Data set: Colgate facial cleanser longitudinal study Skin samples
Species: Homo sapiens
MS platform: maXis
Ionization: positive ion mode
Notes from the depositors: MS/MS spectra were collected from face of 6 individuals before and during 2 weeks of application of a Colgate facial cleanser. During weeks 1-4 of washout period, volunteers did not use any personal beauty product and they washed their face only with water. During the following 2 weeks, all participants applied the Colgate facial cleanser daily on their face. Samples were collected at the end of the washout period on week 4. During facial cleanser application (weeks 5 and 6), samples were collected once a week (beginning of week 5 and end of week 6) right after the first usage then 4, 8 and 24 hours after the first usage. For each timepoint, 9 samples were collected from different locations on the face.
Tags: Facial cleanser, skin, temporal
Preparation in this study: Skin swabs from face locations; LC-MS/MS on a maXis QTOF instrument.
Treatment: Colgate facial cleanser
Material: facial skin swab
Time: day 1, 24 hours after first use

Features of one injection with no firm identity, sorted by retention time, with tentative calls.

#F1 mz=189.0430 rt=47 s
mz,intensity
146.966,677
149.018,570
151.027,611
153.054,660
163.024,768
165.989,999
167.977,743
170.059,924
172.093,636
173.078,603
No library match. Formula: undetermined.

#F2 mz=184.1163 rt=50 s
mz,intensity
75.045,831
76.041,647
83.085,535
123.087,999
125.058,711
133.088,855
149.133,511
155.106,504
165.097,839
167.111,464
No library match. Formula: undetermined. Low-mass fragments fit 83.085 C6H11+.

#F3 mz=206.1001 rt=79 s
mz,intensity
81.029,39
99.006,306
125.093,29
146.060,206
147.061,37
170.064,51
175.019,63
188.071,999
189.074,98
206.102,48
[M+H]+ of C11H12N2O2, probably Tryptophan, NC(Cc1c[nH]c2ccccc12)C(=O)O. The selected precursor is its M+1 isotope peak. Estimated probability 0.71.

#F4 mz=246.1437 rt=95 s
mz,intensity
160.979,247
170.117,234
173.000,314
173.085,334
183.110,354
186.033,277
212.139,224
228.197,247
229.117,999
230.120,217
Ion formula probably C10H20N3O4+. This ion alone may not settle the call. Much of the strong signal is not assigned to this ion.

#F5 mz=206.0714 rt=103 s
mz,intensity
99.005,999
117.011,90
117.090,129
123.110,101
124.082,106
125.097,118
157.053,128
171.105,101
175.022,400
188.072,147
Ion formula probably C6H14NaO6+. The selected precursor is its M+1 isotope peak. Estimated probability 0.56.

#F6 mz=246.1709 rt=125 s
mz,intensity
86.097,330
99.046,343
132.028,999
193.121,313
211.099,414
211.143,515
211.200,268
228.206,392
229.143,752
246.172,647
Ion formula probably C12H24NO4+.

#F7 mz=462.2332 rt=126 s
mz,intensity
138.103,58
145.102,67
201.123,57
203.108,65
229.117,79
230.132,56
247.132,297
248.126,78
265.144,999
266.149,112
Ion formula probably C21H36NO10+. A better scan would help confirm this. Estimated probability 0.81.
Peak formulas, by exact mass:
  265.144: C15H21O4+ loss of C6H15NO6
  247.132: C15H19O3+
  145.102: C11H13+

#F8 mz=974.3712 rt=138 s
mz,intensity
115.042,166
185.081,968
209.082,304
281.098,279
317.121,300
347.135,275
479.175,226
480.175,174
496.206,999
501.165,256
[2M+NH4]+ of C20H30O13; probably Kelampayoside A, COc1cc(OC2OC(COC3OCC(O)(CO)C3O)C(O)C(O)C2O)cc(OC)c1OC or a near isomer. This ion alone may not settle the call. Estimated probability 0.74.
Peak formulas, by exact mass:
  496.206: C38H26N+
  480.175: C37H22N+
  347.135: C15H23O9+
  317.121: C14H21O8+
  281.098: C21H13O+
  185.081: C9H13O4+

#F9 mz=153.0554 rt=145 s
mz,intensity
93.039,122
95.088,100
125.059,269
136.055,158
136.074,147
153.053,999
Ion formula probably C8H9O3+.

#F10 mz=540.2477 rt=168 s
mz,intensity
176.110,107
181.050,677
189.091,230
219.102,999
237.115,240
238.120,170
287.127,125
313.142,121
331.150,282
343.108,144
Ion formula probably C26H38NO11+. A better scan would help confirm this. Estimated probability 0.61.
Peak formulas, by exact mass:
  313.142: C19H21O4+
  287.127: C17H19O4+
  219.102: C13H15O3+
  189.091: C12H13O2+
  181.050: C9H9O4+

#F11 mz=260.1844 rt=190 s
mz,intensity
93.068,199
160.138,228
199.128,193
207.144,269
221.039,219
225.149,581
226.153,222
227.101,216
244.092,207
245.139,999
Ion formula probably C13H26NO4+. This spectrum alone may not be enough to confirm it. Much of the strong signal is not assigned to this ion.

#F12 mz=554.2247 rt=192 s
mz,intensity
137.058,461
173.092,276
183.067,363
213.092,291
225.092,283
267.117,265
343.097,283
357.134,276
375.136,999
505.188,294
Ion formula probably C26H36NO12+. A better scan would help confirm this. Estimated probability 0.79.
Peak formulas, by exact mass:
  357.134: C20H21O6+ loss of C6H15NO6
  267.117: C21H15+
  225.092: C15H13O2+
  213.092: C14H13O2+
  137.058: C8H9O2+

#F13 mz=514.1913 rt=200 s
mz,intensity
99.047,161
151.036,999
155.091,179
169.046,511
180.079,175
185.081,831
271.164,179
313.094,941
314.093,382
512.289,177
Ion formula probably C23H32NO12+. This ion alone may not settle the call. Much of the strong signal is not assigned to this ion.

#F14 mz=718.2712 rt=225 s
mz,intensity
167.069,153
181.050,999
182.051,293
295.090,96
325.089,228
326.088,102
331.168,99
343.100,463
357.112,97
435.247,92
Ion formula probably C35H44NO15+. This ion alone may not settle the call. Estimated probability 0.64.
Peak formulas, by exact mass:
  357.112: C23H17O4+
  343.100: C15H19O9+
  331.168: C23H23O2+
  326.088: C14H16NO8+
  325.089: C15H17O8+
  181.050: C9H9O4+
  167.069: C9H11O3+

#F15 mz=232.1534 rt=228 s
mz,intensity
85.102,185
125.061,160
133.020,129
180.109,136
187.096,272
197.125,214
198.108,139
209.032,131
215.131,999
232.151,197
The ion is C11H22NO4+. A better scan would help confirm this.

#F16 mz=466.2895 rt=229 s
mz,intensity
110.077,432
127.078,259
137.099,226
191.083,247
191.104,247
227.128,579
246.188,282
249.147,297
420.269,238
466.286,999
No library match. Formula: undetermined.

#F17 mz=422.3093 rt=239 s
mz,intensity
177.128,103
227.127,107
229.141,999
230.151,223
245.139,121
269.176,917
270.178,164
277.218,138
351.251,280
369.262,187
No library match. Ranked ion formulas (unconfirmed): C21H44NO7+ 0.27.

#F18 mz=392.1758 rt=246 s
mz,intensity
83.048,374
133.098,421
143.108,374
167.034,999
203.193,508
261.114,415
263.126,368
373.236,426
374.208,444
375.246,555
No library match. Formula: undetermined. Low-mass fragments fit 143.108 C8H15O2+.

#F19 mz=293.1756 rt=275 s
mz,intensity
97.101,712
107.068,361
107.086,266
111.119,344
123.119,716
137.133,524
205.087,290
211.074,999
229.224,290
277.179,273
Ion formula probably C17H25O4+. A better scan would help confirm this. Much of the strong signal is not assigned to this ion.

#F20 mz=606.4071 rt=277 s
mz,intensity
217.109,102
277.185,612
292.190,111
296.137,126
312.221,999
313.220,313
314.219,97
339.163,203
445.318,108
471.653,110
Ion formula probably C28H64NO8S2+. This ion alone may not settle the call.

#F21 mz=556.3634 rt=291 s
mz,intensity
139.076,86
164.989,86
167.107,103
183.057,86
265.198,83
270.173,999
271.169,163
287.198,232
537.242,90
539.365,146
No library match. Formula: undetermined. Low-mass fragments fit 139.076 C8H11O2+.

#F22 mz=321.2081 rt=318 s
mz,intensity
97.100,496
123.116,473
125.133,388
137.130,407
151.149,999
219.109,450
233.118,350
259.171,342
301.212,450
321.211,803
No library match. Formula: undetermined. Low-mass fragments fit 125.133 C9H17+, 123.116 C9H15+.

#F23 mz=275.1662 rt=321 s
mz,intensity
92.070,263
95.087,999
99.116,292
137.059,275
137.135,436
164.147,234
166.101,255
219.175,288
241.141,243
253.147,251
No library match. Formula: undetermined. Low-mass fragments fit 99.116 C7H15+, 92.070 C3H10NO2+.

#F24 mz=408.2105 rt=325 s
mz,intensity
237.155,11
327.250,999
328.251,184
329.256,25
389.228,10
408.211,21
C17H36NaO7S+; most likely C17H36O7S as [M+Na]+. No structure assigned. The selected precursor is its M+1 isotope peak. Estimated probability 0.78.

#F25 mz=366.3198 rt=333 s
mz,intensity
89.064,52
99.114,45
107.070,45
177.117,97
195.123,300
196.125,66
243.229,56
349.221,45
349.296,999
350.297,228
Ion formula probably C19H44NO5+. This ion alone may not settle the call. Estimated probability 0.83.
Peak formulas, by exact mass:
  349.296: C19H41O5+ loss of NH3
  195.123: C8H19O5+ loss of C11H25N
  107.070: C4H11O3+

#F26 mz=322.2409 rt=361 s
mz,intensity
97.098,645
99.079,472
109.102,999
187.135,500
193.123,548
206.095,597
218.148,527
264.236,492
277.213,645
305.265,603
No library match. Formula: undetermined. Low-mass fragments fit 109.102 C8H13+.

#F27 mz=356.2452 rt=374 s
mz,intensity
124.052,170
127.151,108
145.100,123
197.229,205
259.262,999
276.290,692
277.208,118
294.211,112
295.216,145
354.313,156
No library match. Formula: undetermined. Losses from the precursor: SO3 to 276.290.

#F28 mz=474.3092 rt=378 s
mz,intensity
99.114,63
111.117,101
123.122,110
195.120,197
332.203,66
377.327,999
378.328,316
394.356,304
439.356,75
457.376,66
[M+NH4]+ of C21H44O8S; a weak lead is CCCCCCCCCCCCCOCCOCCOCCOCCOS(=O)(=O)O or something close to it. This ion alone may not settle the call. Estimated probability 0.67.
Peak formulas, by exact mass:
  377.327: C21H45O5+ loss of H3NO3S
  195.120: C12H19S+
  111.117: C8H15+

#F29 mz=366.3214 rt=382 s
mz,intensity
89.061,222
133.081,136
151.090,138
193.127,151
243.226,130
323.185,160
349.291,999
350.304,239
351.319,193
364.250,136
Ion formula probably C19H44NO5+. This ion alone may not settle the call.

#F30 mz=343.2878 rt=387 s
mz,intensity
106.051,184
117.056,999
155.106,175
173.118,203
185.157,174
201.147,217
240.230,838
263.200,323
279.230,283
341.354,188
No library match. Formula: undetermined.

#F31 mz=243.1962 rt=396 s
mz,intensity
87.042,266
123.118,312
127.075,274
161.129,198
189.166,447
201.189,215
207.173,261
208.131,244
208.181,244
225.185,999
Ion formula probably C14H27O3+. Possibly formed in the source. Estimated probability 0.80.
Peak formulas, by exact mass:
  225.185: C14H25O2+ loss of H2O
  207.173: C14H23O+ loss of 2 H2O
  127.075: C7H11O2+ loss of C7H16O
  123.118: C9H15+ loss of C5H12O3

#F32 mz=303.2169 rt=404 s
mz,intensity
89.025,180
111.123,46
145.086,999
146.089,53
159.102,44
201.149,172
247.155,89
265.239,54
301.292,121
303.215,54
Ion formula probably C16H31O5+. A better scan would help confirm this. Estimated probability 0.70.
Peak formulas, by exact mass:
  303.215: precursor
  247.155: C12H23O5+ loss of C4H8
  201.149: C11H21O3+ loss of C5H10O2
  159.102: C8H15O3+ loss of C8H16O2
  145.086: C7H13O3+ loss of C9H18O2

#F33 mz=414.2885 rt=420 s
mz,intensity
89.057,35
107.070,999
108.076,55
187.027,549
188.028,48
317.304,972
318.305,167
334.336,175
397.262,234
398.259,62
C19H44NO6S+; most likely C19H40O6S as [M+NH4]+. No structure assigned. Estimated probability 0.81.
Peak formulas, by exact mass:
  398.259: C18H40NO6S+ loss of CH4
  397.262: C19H41O6S+ loss of NH3
  317.304: C19H41O3+ loss of H3NO3S
  187.027: C4H11O6S+
  107.070: C4H11O3+
Possible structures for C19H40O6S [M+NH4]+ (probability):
  2-(2-pentadecoxyethoxy)ethyl hydrogen sulfate, CCCCCCCCCCCCCCCOCCOCCOS(=O)(=O)O, p=48%
  none of these, p=52%

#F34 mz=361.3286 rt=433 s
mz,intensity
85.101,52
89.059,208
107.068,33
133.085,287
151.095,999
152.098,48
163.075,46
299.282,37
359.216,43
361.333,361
[M+H]+ of C21H44O4; a weak lead is 2-[2-(2-pentadecoxyethoxy)ethoxy]ethanol, CCCCCCCCCCCCCCCOCCOCCOCCO or something close to it. Class: Organooxygen compounds. Estimated probability 0.64.
Peak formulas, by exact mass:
  361.333: precursor
  151.095: C6H15O4+
  85.101: C6H13+
Possible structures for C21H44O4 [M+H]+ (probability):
  2-[2-(2-pentadecoxyethoxy)ethoxy]ethanol, CCCCCCCCCCCCCCCOCCOCCOCCO, p=64%
  none of these, p=36%
